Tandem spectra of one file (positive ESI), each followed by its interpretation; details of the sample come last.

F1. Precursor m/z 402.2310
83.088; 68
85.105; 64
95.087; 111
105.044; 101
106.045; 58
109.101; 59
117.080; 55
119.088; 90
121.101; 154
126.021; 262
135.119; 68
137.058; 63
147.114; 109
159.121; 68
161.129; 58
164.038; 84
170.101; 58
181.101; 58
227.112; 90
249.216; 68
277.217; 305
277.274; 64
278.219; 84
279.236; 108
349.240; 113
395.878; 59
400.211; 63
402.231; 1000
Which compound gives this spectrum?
Ion formula C20H36NO5S+; adduct and structure open. This scan alone may not settle the call. Observed at 6.0 min.

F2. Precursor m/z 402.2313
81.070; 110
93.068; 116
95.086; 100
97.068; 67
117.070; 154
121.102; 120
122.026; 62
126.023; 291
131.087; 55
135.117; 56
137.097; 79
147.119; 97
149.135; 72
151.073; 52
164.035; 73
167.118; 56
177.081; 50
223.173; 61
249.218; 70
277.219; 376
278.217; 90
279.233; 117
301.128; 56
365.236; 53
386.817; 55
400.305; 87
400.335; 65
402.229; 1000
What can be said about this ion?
Ion formula C20H36NO5S+; adduct and structure open. Observed at 6.0 min.

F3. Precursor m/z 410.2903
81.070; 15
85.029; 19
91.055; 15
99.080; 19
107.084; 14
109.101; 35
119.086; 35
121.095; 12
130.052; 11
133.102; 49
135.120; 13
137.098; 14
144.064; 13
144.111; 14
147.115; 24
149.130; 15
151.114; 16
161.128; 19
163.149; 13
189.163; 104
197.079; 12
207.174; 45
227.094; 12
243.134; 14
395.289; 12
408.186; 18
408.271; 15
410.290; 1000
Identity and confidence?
Tentative composition C23H40NO5+. Observed at 5.9 min.
Annotated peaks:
  m/z 81.070 C6H9+
  m/z 85.029 C4H5O2+
  m/z 91.055 C7H7+
  m/z 99.080 C6H11O+
  m/z 109.101 C8H13+
  m/z 119.086 C9H11+
  m/z 133.102 C10H13+
  m/z 163.149 C12H19+
  m/z 189.163 C14H21+
  m/z 207.174 C14H23O+
  m/z 410.290 C23H40NO5+ (precursor)

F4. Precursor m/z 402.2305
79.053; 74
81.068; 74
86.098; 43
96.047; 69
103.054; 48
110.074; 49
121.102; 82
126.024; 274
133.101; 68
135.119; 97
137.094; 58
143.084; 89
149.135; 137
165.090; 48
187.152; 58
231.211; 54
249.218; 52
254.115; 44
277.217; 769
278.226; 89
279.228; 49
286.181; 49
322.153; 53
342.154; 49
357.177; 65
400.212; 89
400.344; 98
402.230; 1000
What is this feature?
Tentative composition C20H36NO5S+. Observed at 6.0 min.

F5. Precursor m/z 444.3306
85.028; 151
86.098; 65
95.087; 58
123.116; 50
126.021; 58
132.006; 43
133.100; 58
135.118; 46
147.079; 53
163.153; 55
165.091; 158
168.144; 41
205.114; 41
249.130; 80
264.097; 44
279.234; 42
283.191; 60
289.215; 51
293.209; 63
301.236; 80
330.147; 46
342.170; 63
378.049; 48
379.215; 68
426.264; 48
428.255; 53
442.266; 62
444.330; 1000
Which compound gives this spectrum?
Tentative composition C24H46NO6+. Observed at 6.0 min.

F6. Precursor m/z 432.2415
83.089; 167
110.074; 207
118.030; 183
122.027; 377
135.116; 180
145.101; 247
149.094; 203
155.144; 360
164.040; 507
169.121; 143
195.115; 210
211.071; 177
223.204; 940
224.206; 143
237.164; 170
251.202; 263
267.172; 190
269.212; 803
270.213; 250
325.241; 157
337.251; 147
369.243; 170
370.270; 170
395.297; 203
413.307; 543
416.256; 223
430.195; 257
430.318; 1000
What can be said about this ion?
Tentative composition C21H38NO6S+. Observed at 6.0 min.

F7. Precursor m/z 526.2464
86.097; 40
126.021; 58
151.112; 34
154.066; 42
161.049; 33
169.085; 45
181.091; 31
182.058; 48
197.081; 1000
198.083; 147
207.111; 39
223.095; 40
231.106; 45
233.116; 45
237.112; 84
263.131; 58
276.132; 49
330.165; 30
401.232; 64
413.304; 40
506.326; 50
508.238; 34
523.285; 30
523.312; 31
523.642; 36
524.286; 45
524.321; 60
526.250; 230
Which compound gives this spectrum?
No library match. No confident formula. Observed at 6.0 min.

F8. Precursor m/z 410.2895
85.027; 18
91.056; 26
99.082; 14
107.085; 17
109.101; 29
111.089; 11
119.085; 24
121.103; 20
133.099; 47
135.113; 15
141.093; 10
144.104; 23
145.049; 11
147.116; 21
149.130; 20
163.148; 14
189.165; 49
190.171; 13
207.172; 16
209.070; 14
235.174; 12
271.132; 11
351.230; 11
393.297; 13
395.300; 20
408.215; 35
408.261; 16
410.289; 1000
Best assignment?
Tentative composition C23H40NO5+. Observed at 6.0 min.

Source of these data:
Organism or sample type: Mus musculus
Acquired on: maXis
Run details: health: NASH, obesity, HCC, ABX; method: reverse phase C18, ESI positive, maXis Impact HD; time: 11 months; extract: ethanol-water (9:1); material: feces; treatment: high-fat diet; antibiotics: ampicillin, vancomycin, neomycin, metronidazole; strain: C57Bl/6
Project: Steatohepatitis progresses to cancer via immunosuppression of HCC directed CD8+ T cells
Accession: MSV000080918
